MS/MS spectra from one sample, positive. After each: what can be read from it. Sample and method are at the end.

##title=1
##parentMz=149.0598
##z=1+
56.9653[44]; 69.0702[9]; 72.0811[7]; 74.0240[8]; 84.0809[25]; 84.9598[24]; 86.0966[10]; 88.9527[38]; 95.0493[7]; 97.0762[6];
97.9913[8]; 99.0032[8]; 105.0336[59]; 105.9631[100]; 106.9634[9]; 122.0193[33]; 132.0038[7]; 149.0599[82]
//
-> By mass alone: 95.0493 C6H7O+, 86.0966 C5H12N+, 84.0809 C5H10N+, 72.0811 C4H10N+, 69.0702 C5H9+. Commonly read as 84.0809 (lysine or pipecolate immonium), though other structures fit. RT 2.0 min.

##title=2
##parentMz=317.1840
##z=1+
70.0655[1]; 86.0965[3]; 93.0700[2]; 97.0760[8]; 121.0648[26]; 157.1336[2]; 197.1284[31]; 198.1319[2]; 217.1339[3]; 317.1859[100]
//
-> By mass alone: 157.1336 C8H17N2O+, 121.0648 C8H9O+, 97.0760 C5H9N2+, 93.0700 C7H9+, 86.0965 C5H12N+. RT 2.6 min.

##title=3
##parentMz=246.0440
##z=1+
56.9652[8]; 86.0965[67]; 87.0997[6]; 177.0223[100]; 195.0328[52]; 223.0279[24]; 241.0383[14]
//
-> Probably not a sample metabolite as such: calcium adduct ion, CaC11H12NO3+. RT 2.2 min.

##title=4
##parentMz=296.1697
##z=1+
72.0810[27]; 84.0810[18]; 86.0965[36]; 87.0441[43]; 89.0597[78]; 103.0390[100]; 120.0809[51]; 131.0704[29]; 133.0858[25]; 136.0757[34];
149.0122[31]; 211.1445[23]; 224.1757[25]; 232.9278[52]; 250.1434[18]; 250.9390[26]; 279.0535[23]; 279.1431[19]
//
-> Mass differences fit NH3 to 279.1431. Assigned ions: 131.0704 C6H11O3+, 103.0390 C4H7O3+, 89.0597 C4H9O2+, 87.0441 C4H7O2+. Ion formula probably C12H26NO7+. RT 2.3 min.

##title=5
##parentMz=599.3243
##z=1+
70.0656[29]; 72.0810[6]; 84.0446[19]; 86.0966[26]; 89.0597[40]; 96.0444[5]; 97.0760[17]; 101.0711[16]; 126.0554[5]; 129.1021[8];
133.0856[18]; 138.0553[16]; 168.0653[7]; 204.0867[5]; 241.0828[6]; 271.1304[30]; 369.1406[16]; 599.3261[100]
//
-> By mass alone: 138.0553 C7H8NO2+, 129.1021 C6H13N2O+, 101.0711 C4H9N2O+, 97.0760 C5H9N2+, 89.0597 C4H9O2+, 86.0966 C5H12N+, 84.0446 C4H6NO+, 70.0656 C4H8N+. Commonly read as 89.0597 (polyethylene glycol unit), 86.0966 (leucine or isoleucine immonium), 84.0446 (glutamate or glutamine fragment), though other structures fit. Candidate ion formulas, none certain: C23H47N6O12+ (score 0.21, explains 100%). RT 2.9 min.

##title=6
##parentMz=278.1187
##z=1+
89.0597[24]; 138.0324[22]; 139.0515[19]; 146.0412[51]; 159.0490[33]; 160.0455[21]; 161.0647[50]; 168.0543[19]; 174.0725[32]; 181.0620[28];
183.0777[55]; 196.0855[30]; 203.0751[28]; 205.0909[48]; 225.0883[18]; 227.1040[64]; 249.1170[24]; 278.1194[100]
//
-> By mass alone: 89.0597 C4H9O2+. Commonly read as 89.0597 (polyethylene glycol unit), though other structures fit. RT 2.9 min.

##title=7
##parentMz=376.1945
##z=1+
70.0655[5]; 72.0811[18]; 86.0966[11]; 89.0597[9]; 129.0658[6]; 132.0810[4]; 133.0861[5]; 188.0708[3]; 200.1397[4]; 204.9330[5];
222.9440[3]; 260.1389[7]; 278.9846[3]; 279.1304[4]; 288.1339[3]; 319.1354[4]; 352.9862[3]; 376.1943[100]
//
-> By mass alone: 132.0810 C9H10N+, 129.0658 C5H9N2O2+, 89.0597 C4H9O2+, 86.0966 C5H12N+, 72.0811 C4H10N+, 70.0655 C4H8N+. Commonly read as 89.0597 (polyethylene glycol unit), 86.0966 (leucine or isoleucine immonium), 70.0655 (proline immonium), though other structures fit. RT 2.1 min.

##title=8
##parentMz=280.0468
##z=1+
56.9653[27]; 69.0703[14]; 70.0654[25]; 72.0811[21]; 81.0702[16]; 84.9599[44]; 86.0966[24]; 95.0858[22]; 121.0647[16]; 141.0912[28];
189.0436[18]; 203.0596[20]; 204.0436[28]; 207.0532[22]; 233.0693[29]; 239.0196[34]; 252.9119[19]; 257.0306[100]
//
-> By mass alone: 141.0912 C8H13O2+, 121.0647 C8H9O+, 95.0858 C7H11+, 86.0966 C5H12N+, 81.0702 C6H9+, 72.0811 C4H10N+, 70.0654 C4H8N+, 69.0703 C5H9+. Commonly read as 86.0966 (leucine or isoleucine immonium), 70.0654 (proline immonium), though other structures fit. RT 1.8 min.

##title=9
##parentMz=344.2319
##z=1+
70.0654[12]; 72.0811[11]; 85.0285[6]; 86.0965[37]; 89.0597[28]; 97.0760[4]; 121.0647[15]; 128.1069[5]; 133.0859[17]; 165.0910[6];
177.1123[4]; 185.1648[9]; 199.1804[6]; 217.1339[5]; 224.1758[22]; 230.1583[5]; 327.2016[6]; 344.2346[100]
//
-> Fragment formulas: 224.1758 C12H22N3O+, 86.0965 C5H12N+. Ion formula probably C20H30N3O2+. RT 2.8 min.

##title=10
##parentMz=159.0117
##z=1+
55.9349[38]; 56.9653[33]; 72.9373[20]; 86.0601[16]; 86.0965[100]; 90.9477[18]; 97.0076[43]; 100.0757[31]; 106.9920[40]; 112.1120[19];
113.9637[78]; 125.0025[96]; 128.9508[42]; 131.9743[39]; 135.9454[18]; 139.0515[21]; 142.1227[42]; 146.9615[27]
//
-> No confident match or formula. RT 2.4 min.

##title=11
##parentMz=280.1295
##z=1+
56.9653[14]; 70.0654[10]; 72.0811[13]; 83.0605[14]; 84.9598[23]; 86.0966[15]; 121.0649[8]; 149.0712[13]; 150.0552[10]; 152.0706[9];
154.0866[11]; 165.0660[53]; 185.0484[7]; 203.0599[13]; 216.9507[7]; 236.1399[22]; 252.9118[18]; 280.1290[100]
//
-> Mass differences fit CO2 to 236.1399. By mass alone: 154.0866 C8H12NO2+, 152.0706 C8H10NO2+, 121.0649 C8H9O+, 86.0966 C5H12N+, 83.0605 C4H7N2+, 72.0811 C4H10N+, 70.0654 C4H8N+. Commonly read as 86.0966 (leucine or isoleucine immonium), 70.0654 (proline immonium), though other structures fit. RT 2.0 min.

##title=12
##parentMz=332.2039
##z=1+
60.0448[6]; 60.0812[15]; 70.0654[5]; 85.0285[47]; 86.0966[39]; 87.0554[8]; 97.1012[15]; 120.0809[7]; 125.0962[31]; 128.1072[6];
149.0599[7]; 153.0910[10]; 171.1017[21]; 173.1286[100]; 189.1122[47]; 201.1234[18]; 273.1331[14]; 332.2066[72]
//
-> By mass alone: 173.1286 C8H17N2O2+, 125.0962 C8H13O+, 120.0809 C8H10N+, 97.1012 C7H13+, 87.0554 C3H7N2O+, 86.0966 C5H12N+, 85.0285 C4H5O2+, 60.0812 C3H10N+. Commonly read as 86.0966 (leucine or isoleucine immonium), 85.0285 (the acylcarnitine marker), though other structures fit. RT 2.7 min.

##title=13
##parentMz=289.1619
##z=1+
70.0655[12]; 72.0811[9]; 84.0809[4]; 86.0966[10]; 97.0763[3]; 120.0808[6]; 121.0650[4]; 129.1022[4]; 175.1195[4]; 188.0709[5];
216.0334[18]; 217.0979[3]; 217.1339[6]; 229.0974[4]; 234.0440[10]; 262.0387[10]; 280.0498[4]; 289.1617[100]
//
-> By mass alone: 129.1022 C6H13N2O+, 121.0650 C8H9O+, 120.0808 C8H10N+, 97.0763 C5H9N2+, 86.0966 C5H12N+, 84.0809 C5H10N+, 72.0811 C4H10N+, 70.0655 C4H8N+. Commonly read as 120.0808 (phenylalanine immonium), 86.0966 (leucine or isoleucine immonium), 84.0809 (lysine or pipecolate immonium), though other structures fit. RT 2.6 min.

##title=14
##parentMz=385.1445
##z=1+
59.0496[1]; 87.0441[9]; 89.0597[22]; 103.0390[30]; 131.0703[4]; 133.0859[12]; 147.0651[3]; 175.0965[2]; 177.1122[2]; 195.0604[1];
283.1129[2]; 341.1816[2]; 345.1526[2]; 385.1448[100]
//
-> Probably not a sample metabolite as such: magnesium adduct ion, MgC15H25N2O8+. RT 2.3 min.

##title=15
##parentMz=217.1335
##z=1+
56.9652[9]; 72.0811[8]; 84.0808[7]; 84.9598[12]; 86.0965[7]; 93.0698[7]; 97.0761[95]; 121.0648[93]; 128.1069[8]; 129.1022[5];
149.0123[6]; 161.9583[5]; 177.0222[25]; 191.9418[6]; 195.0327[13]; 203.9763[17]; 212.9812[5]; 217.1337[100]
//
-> Peaks explained: 128.1069 C7H14NO+, 121.0648 C8H9O+, 97.0761 C5H9N2+, 72.0811 C4H10N+. Ion formula probably C13H17N2O+. RT 2.1 min.

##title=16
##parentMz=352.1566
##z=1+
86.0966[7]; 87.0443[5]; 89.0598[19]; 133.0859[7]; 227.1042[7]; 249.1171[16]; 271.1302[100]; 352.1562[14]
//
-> By mass alone: 89.0598 C4H9O2+, 87.0443 C4H7O2+, 86.0966 C5H12N+. Commonly read as 89.0598 (polyethylene glycol unit), though other structures fit. RT 2.7 min.

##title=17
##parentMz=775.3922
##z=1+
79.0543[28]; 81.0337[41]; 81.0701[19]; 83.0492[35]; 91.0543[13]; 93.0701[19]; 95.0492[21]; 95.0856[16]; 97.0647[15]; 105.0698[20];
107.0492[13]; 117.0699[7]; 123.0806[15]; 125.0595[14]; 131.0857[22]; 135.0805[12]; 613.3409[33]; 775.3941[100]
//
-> Mass differences fit C6H10O5 to 613.3409. By mass alone: 131.0857 C10H11+, 105.0698 C8H9+, 95.0492 C6H7O+, 93.0701 C7H9+, 83.0492 C5H7O+, 81.0701 C6H9+, 81.0337 C5H5O+, 79.0543 C6H7+. RT 2.9 min.

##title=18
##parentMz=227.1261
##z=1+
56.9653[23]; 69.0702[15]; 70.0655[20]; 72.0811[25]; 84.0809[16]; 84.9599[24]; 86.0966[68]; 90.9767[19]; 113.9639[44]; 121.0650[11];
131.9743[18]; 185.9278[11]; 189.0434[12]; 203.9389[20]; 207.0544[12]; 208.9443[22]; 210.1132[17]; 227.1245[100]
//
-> By mass alone: 121.0650 C8H9O+, 86.0966 C5H12N+, 84.0809 C5H10N+, 72.0811 C4H10N+, 70.0655 C4H8N+, 69.0702 C5H9+. Commonly read as 86.0966 (leucine or isoleucine immonium), 84.0809 (lysine or pipecolate immonium), 70.0655 (proline immonium), though other structures fit. RT 1.8 min.

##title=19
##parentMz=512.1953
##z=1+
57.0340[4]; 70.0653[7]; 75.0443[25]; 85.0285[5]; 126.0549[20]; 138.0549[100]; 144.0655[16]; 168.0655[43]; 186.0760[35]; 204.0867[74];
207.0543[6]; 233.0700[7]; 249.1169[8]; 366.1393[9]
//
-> Fragment formulas: 204.0867 C8H14NO5+, 168.0655 C8H10NO3+, 138.0549 C7H8NO2+. [M+H-H2O]+ of C20H35NO15; a weak lead is globo-H, CC(=O)NC1C(O)OC(CO)C(O)C1OC1OC(CO)C(O)C(O)C1OC1OC(C)C(O)C(O)C1O or something close to it. RT 2.8 min.
Chance of each structure for C20H35NO15 [M+H-H2O]+: globo-H, CC(=O)NC1C(O)OC(CO)C(O)C1OC1OC(CO)C(O)C(O)C1OC1OC(C)C(O)C(O)C1O (0.16) | Glycan Le-X Trisaccharide, CC(=O)NC1C(O)OC(CO)C(OC2OC(CO)C(O)C(O)C2O)C1OC1OC(C)C(O)C(O)C1O (0.08) | Glycan Le-A Trisaccharide, CC(=O)NC1C(O)OC(CO)C(OC2OC(C)C(O)C(O)C2O)C1OC1OC(CO)C(O)C(O)C1O (0.06) | none of these (0.70)

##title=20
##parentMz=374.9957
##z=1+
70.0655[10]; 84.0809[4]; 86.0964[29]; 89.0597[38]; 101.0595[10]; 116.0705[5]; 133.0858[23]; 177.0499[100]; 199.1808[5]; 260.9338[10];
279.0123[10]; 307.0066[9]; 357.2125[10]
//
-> By mass alone: 101.0595 C5H9O2+, 89.0597 C4H9O2+, 86.0964 C5H12N+, 70.0655 C4H8N+. Commonly read as 89.0597 (polyethylene glycol unit), 86.0964 (leucine or isoleucine immonium), though other structures fit. RT 1.8 min.

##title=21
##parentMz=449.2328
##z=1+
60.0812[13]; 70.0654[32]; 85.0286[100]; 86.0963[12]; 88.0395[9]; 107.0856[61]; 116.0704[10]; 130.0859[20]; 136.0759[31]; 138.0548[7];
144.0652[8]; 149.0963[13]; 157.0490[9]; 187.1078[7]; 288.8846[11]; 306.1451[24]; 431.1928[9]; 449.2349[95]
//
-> Ion formula probably C19H34N3O9+. The selected precursor is its M+1 isotope peak. RT 1.9 min.

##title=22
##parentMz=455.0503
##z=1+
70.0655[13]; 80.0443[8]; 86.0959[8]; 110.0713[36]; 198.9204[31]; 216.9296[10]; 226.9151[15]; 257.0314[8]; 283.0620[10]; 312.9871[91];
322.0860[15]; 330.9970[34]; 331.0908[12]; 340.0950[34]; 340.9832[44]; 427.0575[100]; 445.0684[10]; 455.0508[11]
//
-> By mass alone: 110.0713 C5H8N3+, 86.0959 C5H12N+, 70.0655 C4H8N+. Commonly read as 110.0713 (histidine immonium), though other structures fit. RT 1.8 min.

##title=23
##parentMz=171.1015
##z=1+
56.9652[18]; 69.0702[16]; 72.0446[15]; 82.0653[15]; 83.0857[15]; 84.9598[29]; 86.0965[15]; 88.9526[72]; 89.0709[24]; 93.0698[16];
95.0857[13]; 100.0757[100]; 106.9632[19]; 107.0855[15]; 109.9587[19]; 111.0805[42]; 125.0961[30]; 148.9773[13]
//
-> Mass differences fit CH2O2 to 125.0961, C2H4O2 to 111.0805, CH2O2 + H2O to 107.0855. By mass alone: 125.0961 C8H13O+, 111.0805 C7H11O+, 107.0855 C8H11+, 100.0757 C5H10NO+, 95.0857 C7H11+, 93.0698 C7H9+, 83.0857 C6H11+, 69.0702 C5H9+. RT 2.3 min.

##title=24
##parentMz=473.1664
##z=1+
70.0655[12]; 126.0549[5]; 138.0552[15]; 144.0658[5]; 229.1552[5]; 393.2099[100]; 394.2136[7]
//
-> Mass differences fit SO3 to 393.2099. By mass alone: 138.0552 C7H8NO2+, 126.0549 C6H8NO2+, 70.0655 C4H8N+. RT 1.9 min.

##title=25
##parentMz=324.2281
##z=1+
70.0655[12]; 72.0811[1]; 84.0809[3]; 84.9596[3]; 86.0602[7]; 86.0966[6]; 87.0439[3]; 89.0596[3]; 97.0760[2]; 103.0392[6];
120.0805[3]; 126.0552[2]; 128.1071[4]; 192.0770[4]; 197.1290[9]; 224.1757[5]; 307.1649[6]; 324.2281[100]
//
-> Ion formula probably C17H30N3O3+. This scan alone may not settle the call. RT 2.0 min.

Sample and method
Sample origin: Homo sapiens
Instrument: Q Exactive
Study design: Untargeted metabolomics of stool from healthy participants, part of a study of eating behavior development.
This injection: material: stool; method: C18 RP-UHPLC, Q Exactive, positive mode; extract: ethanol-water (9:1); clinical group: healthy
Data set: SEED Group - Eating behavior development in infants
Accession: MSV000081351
